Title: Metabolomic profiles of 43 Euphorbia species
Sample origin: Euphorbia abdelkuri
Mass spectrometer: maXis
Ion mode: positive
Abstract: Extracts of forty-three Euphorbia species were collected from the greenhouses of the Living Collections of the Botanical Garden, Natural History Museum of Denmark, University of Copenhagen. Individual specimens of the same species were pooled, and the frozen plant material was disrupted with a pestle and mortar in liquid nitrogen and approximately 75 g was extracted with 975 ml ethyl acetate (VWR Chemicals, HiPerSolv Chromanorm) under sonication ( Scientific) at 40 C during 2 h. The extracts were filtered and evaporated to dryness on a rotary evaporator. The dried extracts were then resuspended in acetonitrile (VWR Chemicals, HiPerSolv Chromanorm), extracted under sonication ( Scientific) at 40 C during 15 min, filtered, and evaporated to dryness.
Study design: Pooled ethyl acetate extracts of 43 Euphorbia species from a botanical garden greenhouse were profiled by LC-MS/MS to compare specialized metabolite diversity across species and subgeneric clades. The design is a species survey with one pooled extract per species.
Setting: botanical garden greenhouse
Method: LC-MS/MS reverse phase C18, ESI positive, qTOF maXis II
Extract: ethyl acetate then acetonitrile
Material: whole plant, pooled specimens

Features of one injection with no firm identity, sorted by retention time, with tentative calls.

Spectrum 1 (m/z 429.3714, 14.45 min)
(411.356,1000), (137.095,793) (C9H13O+), (429.368,718) (C29H49O2+ (precursor)), (155.105,541) (C9H15O2+), (393.348,431) (C29H45+), (413.338,425) (C28H45O2+), (412.368,271) (C29H48O+•), (119.085,263) (C9H11+), (95.085,157) (C7H11+), (109.100,145) (C8H13+), (138.098,143), (205.195,143), (191.179,122), (394.357,110) (C29H46+•), (383.366,109) (C28H47+), (149.130,103), (239.234,92) (C16H31O+), (111.117,71) (C8H15+), (245.218,69), (203.180,65), (156.107,58), (97.100,58) (C7H13+), (161.132,58) (C12H17+), (231.209,57) (C17H27+), (111.080,56) (C7H11O+), (219.214,55), (135.117,55), (121.102,53)
What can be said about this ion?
Composition C29H49O2+; not identified further.

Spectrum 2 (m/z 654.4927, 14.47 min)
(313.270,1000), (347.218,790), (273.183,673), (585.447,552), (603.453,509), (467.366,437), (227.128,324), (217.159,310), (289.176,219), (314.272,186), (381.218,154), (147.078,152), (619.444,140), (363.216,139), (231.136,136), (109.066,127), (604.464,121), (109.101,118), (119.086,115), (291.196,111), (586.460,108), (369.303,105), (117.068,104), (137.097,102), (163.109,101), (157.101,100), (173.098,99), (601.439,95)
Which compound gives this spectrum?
Low-mass fragments fit 157.101 C12H13+, 109.101 C8H13+.

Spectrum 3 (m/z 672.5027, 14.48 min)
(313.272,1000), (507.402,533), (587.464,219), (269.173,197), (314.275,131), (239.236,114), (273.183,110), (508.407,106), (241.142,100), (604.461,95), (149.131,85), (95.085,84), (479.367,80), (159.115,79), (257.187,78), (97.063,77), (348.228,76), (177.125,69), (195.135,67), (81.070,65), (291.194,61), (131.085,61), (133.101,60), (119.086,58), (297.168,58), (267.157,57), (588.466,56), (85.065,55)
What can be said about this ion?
Low-mass fragments fit 159.115 C12H15+, 133.101 C10H13+, 131.085 C10H11+, 95.085 C7H11+, 85.065 C5H9O+, 81.070 C6H9+.

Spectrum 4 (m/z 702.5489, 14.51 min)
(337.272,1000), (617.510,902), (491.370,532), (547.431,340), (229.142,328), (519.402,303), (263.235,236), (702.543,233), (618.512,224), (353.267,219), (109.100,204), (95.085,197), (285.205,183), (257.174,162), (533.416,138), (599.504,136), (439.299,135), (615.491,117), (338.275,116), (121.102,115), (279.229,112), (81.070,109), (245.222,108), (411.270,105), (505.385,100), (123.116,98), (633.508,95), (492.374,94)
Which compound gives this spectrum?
Best ion formula, uncertain: C39H76NO9+.

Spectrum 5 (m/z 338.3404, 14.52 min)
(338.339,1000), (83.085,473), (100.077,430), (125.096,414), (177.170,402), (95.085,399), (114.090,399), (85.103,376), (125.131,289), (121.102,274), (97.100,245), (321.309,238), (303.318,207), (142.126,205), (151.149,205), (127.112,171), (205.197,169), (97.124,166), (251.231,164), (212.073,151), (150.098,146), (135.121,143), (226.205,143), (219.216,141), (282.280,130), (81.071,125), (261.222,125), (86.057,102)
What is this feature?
Composition C22H44NO+; not identified further.

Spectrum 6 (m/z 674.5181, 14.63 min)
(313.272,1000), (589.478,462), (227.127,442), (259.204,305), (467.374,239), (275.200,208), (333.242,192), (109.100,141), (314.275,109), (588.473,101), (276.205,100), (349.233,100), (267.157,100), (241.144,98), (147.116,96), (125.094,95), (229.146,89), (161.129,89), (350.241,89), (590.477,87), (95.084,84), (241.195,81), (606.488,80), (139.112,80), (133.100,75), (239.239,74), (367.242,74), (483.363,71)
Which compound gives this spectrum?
Low-mass fragments fit 147.116 C11H15+, 133.100 C10H13+, 109.100 C8H13+.

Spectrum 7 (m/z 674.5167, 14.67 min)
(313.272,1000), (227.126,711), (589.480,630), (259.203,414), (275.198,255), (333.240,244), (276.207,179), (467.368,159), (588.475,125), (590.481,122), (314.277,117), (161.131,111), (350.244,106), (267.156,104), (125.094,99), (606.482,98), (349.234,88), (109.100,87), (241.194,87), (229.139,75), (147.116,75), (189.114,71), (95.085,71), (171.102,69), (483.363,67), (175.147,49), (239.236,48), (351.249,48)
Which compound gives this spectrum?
Low-mass fragments fit 161.131 C12H17+, 147.116 C11H15+, 109.100 C8H13+, 95.085 C7H11+.

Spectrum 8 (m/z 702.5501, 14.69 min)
(491.371,1000), (337.272,895) (C21H37O3+), (617.510,751), (229.142,741) (C12H21O4+), (263.234,279) (C18H31O+), (383.239,265) (C21H35O6+), (109.100,237) (C8H13+), (353.267,236) (C21H37O4+), (618.516,222), (702.552,218) (C39H76NO9+ (precursor)), (492.373,197), (155.106,188) (C9H15O2+), (505.387,186), (245.225,181) (C18H29+), (338.275,135), (95.085,128) (C7H11+), (615.489,127), (261.219,109) (C18H29O+), (243.156,107), (525.375,104), (215.126,102) (C11H19O4+), (477.357,99), (599.495,99), (633.506,95), (339.284,89), (241.142,78) (C13H21O4+), (119.085,78) (C9H11+), (279.230,75) (C18H31O2+)
Which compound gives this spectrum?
Best ion formula, uncertain: C39H76NO9+.

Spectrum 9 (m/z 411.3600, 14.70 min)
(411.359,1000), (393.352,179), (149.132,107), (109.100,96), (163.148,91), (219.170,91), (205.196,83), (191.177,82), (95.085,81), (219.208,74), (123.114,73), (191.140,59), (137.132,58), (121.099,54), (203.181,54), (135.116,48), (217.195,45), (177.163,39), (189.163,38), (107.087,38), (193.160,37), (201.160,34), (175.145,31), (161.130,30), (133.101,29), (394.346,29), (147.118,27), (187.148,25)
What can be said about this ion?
Best ion formula, uncertain: C29H47O+.

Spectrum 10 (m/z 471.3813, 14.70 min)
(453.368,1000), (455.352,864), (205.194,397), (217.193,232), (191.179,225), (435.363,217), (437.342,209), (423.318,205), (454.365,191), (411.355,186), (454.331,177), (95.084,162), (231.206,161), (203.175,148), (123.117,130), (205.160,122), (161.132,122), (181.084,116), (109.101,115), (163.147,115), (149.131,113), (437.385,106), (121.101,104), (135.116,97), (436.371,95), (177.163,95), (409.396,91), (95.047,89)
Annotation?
Best ion formula, uncertain: C31H51O3+. Another ion of the same compound would help confirm this.

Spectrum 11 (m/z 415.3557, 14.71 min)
(415.353,1000) (C28H47O2+ (precursor)), (205.194,655) (C15H25+), (109.100,352) (C8H13+), (191.179,270), (95.085,189) (C7H11+), (219.208,170), (149.131,165), (123.116,117) (C9H15+), (209.153,108), (163.148,107) (C12H19+), (319.265,105), (177.161,98), (179.142,97) (C12H19O+), (223.168,89) (C14H23O2+), (167.105,82) (C10H15O2+), (206.198,81), (135.114,81), (111.116,78) (C8H15+), (137.131,76) (C10H17+), (195.138,72) (C12H19O2+), (397.339,68), (121.101,67), (197.152,65) (C12H21O2+), (153.090,64) (C9H13O2+), (237.180,52), (203.176,51), (107.084,49) (C8H11+), (305.249,49)
Annotation?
C28H47O2+; most likely C28H46O2 as [M+H]+. No structure assigned.

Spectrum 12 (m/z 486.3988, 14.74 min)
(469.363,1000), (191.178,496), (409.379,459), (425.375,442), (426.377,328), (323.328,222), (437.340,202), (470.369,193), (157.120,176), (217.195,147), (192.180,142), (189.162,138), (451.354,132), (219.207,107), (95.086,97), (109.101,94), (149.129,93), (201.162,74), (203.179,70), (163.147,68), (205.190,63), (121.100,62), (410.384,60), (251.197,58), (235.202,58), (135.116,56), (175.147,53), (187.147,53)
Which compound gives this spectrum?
Precursor loses C2H4O2 to 426.377. Low-mass fragments fit 163.147 C12H19+, 135.116 C10H15+, 109.101 C8H13+.

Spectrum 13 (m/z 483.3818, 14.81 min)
(483.380,1000) (C32H51O3+ (precursor)), (423.360,461) (C30H47O+), (465.369,443) (C32H49O2+), (191.176,199), (405.348,178) (C30H45+), (219.173,164) (C15H23O+), (201.162,129) (C15H21+), (466.368,122), (217.195,118), (407.366,117) (C30H47+), (189.165,105), (109.100,104) (C8H13+), (133.098,100), (424.367,91) (C30H48O+•), (222.110,87), (467.383,81), (448.357,78), (161.129,76), (187.148,75) (C14H19+), (121.101,69), (173.132,66) (C13H17+), (203.178,62) (C15H23+), (289.220,61), (215.182,60), (175.146,57), (241.189,57), (149.133,57), (137.130,56)
Identity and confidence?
C32H51O3+; most likely C32H50O3 as [M+H]+. No structure assigned. Likely class: Prenol lipids. A better scan would help confirm this.

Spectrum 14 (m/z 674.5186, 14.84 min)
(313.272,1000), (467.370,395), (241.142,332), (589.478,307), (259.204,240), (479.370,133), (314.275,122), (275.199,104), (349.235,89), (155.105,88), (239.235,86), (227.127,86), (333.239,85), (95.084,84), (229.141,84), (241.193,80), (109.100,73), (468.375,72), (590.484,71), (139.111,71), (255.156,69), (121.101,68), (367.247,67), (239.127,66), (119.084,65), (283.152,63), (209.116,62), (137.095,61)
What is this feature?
Low-mass fragments fit 137.095 C9H13O+, 119.084 C9H11+, 109.100 C8H13+, 95.084 C7H11+.

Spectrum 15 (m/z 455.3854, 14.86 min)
(455.385,1000) (C31H51O2+ (precursor)), (437.374,456) (C31H49O+), (421.401,201), (439.350,196), (438.375,104), (421.343,97) (C30H45O+), (195.173,97) (C13H23O+), (189.163,74) (C14H21+), (123.115,67) (C9H15+), (163.147,66) (C12H19+), (419.361,61), (251.238,51), (109.099,50), (233.223,50), (95.084,48), (149.130,48), (127.075,47) (C7H11O2+), (191.179,47), (231.207,47), (161.130,43) (C12H17+), (219.207,43), (121.103,42), (187.145,39), (217.194,36) (C16H25+), (191.141,35), (175.148,35) (C13H19+), (419.324,34), (137.131,34) (C10H17+)
What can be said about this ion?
Best ion formula, uncertain: C31H51O2+.
Ranked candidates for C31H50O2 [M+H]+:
- C=C(C)C1CCC2(C(C)=O)CCC3(C)C(CCC4C5(C)CCC(O)C(C)(C)C5CCC43C)C12, p=13%
- C=CC12CCC(C(C)CCC=C(C)CO)C1(C)CCC13CC14CCC(O)C(C)(C)C4CCC23, p=11%
- Suberosol, C=C(CCC(C)C1CC(O)C2(C)C3=CCC4C(C)(CCC(O)C4(C)C)C3=CCC12C)C(C)C, p=9%
- not listed, p=67%
